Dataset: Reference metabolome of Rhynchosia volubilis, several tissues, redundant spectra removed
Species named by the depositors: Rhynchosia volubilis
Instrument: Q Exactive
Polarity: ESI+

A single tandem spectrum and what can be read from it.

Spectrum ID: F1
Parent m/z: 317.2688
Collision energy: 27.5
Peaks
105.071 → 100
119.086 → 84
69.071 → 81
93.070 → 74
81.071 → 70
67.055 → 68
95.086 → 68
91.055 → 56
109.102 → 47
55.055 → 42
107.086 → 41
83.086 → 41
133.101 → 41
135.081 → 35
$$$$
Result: Ion formula probably C18H37O4+.
Peak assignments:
  55.055 C4H7+
  67.055 C5H7+
  69.071 C5H9+
  81.071 C6H9+
  83.086 C6H11+
  91.055 C7H7+
  93.070 C7H9+
  95.086 C7H11+
  105.071 C8H9+
  107.086 C8H11+
  109.102 C8H13+
  119.086 C9H11+
  133.101 C10H13+
  135.081 C9H11O+
